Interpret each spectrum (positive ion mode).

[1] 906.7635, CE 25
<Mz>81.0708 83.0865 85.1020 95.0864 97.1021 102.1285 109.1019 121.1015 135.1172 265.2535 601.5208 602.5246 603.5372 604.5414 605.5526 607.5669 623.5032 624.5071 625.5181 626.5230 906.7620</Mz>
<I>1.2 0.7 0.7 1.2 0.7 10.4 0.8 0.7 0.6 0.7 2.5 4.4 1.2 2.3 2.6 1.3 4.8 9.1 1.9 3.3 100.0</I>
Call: Ion formula C57H102NaO6+; adduct and structure open. What was isolated is the M+1 isotope of that ion. The spectrum may be mixed. It comes off at 1008 s.

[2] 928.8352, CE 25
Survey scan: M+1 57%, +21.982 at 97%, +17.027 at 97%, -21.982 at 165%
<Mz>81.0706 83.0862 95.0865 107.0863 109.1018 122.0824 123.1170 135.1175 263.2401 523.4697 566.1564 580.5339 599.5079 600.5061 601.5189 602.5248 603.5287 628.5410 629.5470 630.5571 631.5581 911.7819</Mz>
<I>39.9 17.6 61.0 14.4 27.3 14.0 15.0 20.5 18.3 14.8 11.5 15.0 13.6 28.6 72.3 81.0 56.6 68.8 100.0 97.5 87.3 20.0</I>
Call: Ion formula C59H110NO6+; adduct and structure open. It comes off at 1008 s.

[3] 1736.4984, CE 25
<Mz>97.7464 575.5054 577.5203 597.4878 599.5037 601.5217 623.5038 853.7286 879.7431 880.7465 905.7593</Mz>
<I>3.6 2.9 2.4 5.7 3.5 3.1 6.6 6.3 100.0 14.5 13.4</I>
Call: Ion formula C110H200NaO12+; adduct and structure open. Another ion of the same compound would help confirm this. Some main peaks are unassigned, so the spectrum may be mixed. It comes off at 1008 s.

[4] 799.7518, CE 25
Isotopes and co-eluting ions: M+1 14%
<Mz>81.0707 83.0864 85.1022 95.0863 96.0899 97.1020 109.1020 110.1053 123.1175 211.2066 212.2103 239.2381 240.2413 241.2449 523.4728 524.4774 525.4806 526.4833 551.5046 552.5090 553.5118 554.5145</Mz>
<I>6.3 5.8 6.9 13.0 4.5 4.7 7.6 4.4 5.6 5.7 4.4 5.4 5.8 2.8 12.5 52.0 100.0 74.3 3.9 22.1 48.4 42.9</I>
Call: Tentative composition C48H99N2O6+. Another ion of the same compound would help confirm this. It comes off at 1008 s.

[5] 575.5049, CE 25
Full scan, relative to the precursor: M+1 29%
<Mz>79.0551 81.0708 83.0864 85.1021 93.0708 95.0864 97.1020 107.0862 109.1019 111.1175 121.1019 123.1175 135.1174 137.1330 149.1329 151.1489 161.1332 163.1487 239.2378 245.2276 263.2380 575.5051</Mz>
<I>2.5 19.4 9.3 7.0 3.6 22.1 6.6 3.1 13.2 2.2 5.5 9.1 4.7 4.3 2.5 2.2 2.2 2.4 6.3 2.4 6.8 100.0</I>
<ion>"C6H7+" "C6H9+" "C6H11+" "C6H13+" "C7H9+" "C7H11+" "C7H13+" "C8H11+" "C8H13+" "C8H15+" "C9H13+" "C9H15+" "C10H15+" "C10H17+" "C11H17+" "C11H19+" "C12H17+" "C12H19+" "" "C18H29+" "" "precursor"</ion>
Call: Likely formula C37H68O5 ([M+H-H2O]+, ion C37H67O4+). Class: Glycerolipids. It comes off at 1009 s.

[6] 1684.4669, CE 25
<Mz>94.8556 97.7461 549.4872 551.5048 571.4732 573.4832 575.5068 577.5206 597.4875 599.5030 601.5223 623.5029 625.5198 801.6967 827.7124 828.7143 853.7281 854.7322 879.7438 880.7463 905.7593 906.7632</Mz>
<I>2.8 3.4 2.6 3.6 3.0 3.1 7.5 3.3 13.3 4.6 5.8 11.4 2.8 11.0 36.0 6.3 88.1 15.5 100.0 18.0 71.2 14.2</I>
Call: Ion formula C106H196NaO12+; adduct and structure open. Another ion of the same compound would help confirm this. Some main peaks are unassigned, so the spectrum may be mixed. It comes off at 1009 s.

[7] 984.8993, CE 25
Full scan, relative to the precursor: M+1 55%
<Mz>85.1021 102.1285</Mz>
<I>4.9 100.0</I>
<ion>"C6H13+" ""</ion>
Call: Tentative composition C63H118NO6+. It comes off at 1010 s.

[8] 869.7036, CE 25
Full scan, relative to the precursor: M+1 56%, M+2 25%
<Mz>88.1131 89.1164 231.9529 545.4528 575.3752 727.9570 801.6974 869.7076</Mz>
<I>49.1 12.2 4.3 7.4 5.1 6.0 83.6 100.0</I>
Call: Ion formula C53H98KO6+; adduct and structure open. Another ion of the same compound would help confirm this. It comes off at 1010 s.

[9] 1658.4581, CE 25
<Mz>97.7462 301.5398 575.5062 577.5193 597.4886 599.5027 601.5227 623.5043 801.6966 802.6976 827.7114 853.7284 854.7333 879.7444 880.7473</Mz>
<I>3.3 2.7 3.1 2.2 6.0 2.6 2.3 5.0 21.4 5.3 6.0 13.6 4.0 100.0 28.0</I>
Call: Tentative composition C106H193O12+. Another ion of the same compound would help confirm this. Some main peaks are unassigned, so the spectrum may be mixed. It comes off at 1011 s.

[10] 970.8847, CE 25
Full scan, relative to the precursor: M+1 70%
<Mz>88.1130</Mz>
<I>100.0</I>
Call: Tentative composition C62H116NO6+. A better scan would help confirm this. It comes off at 1011 s.

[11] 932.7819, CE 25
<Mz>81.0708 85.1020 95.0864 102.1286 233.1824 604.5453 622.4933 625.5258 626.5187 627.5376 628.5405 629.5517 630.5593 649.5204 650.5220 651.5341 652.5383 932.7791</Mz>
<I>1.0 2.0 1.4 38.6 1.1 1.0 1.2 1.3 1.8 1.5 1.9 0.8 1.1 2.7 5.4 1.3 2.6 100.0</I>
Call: Ion formula C59H104NaO6+; adduct and structure open. What was isolated is the M+1 isotope of that ion. The spectrum may be mixed. It comes off at 1012 s.

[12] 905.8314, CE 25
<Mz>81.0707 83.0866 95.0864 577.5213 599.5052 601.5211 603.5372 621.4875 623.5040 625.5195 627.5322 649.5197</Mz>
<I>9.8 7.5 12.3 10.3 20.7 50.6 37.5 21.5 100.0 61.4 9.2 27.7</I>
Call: Fragments with one fitting formula: 95.0864 C7H11+, 83.0866 C6H11+, 81.0707 C6H9+. The spectrum may be mixed. It comes off at 1012 s.

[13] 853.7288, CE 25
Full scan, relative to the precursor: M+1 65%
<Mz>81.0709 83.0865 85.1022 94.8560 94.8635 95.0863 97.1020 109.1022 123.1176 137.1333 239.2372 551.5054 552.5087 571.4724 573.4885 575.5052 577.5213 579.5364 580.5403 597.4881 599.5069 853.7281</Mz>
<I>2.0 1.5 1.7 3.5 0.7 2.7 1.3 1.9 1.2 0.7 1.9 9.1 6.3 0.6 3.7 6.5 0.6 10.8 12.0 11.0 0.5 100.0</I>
<ion>"C6H9+" "C6H11+" "C6H13+" "" "" "C7H11+" "C7H13+" "C8H13+" "C9H15+" "C10H17+" "" "C33H68NaO4+" "" "C35H64NaO4+" "C35H66NaO4+" "C35H68NaO4+" "C35H70NaO4+" "C35H72NaO4+" "" "C37H66NaO4+" "" "precursor"</ion>
Call: Tentative composition C53H98NaO6+. Class: Glycerolipids. It comes off at 1012 s.

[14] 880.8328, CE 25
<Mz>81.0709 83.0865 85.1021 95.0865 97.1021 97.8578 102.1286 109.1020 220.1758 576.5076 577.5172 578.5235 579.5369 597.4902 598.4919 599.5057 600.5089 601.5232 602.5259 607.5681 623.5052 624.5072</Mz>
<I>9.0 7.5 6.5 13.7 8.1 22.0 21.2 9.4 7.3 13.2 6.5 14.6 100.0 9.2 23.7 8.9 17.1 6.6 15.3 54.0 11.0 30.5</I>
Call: Ion formula C55H110NO6+; adduct and structure open. The spectrum may be mixed. It comes off at 1012 s.

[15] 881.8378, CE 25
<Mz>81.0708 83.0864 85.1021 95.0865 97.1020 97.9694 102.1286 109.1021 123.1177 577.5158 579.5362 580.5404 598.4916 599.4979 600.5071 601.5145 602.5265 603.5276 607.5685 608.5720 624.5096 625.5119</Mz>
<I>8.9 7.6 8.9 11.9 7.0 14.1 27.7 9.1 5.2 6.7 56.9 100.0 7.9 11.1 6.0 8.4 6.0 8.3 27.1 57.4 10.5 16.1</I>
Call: Tentative composition C55H110NO6+. What was isolated is the M+1 isotope of that ion. The spectrum may be mixed. It comes off at 1013 s.

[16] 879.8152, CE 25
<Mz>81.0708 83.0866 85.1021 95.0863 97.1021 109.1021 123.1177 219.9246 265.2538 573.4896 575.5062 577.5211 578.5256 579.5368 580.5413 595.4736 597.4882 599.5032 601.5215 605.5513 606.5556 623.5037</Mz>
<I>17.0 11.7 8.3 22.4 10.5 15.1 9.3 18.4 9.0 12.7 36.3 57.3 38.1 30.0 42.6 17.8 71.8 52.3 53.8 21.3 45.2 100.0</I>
<ion>"C6H9+" "C6H11+" "C6H13+" "C7H11+" "C7H13+" "C8H13+" "C9H15+" "" "C18H33O+" "C32H65N2O6+" "C32H67N2O6+" "C32H69N2O6+" "" "" "" "" "C34H65N2O6+" "C34H67N2O6+" "C34H69N2O6+" "C34H73N2O6+" "" ""</ion>
Call: Ion formula C54H107N2O6+; adduct and structure open. Another ion of the same compound would help confirm this. The spectrum may be mixed. It comes off at 1013 s.

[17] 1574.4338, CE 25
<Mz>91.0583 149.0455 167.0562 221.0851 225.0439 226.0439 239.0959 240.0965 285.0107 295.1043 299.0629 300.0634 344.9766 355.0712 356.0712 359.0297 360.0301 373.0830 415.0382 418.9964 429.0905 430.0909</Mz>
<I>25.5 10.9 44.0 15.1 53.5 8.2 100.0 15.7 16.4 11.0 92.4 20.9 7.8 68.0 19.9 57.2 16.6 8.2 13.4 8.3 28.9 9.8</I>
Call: Reads as siloxane background ion. It comes off at 1015 s.

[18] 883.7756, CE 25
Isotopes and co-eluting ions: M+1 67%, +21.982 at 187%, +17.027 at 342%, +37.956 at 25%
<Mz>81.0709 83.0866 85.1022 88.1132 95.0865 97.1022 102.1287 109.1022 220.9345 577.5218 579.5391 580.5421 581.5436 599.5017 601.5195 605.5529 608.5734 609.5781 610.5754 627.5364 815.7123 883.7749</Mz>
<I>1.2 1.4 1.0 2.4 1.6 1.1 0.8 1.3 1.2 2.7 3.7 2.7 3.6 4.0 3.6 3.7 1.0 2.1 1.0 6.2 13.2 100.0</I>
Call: Tentative composition C55H104NaO6+. It comes off at 1017 s.

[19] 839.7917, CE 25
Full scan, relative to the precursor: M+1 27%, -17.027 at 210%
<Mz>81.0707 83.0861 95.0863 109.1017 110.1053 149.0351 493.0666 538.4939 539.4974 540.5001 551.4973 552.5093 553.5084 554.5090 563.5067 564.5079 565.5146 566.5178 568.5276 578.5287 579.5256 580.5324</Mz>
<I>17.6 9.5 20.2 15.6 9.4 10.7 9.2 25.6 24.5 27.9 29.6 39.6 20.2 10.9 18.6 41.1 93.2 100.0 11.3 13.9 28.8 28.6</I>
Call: Ion formula C52H104NO6+; adduct and structure open. What was isolated is the M+1 isotope of that ion. It comes off at 1017 s.

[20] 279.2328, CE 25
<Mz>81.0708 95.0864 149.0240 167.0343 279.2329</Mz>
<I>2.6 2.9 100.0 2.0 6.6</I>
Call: Ion formula C18H31O2+; adduct and structure open. A better scan would help confirm this. Some main peaks are unassigned, so the spectrum may be mixed. The spectrum may be mixed. It comes off at 1017 s.

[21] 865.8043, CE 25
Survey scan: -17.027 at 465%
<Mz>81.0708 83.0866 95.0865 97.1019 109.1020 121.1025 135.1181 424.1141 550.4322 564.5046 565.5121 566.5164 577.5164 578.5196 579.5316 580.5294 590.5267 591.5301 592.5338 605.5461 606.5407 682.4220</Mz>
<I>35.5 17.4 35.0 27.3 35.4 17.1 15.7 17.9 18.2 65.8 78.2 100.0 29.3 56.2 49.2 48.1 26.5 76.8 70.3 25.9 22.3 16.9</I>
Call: Tentative composition C56H106NaO4+. Another ion of the same compound would help confirm this. It comes off at 1017 s.

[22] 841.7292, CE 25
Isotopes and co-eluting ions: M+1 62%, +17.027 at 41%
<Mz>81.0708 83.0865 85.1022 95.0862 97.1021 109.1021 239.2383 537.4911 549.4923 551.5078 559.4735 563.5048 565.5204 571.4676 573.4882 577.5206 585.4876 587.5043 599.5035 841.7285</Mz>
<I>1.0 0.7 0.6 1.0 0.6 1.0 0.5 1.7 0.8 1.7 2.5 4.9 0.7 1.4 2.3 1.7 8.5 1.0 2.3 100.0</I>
<ion>"C6H9+" "C6H11+" "C6H13+" "C7H11+" "C7H13+" "C8H13+" "C16H31O+" "" "C35H65O4+" "" "C34H64NaO4+" "C34H68NaO4+" "C34H70NaO4+" "" "C35H66NaO4+" "C35H70NaO4+" "" "C36H68NaO4+" "" "precursor"</ion>
Call: Ion formula C52H98NaO6+; adduct and structure open. Class: Glycerolipids. It comes off at 1017 s.

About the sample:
Organism: Mus musculus
Acquired on: Thermo Q Exactive Plus Orbitrap
Treatment: normal diet
Genotype: wild type
Time: 16 weeks
Material: liver
Method: positive mode, reversed phase C18
Data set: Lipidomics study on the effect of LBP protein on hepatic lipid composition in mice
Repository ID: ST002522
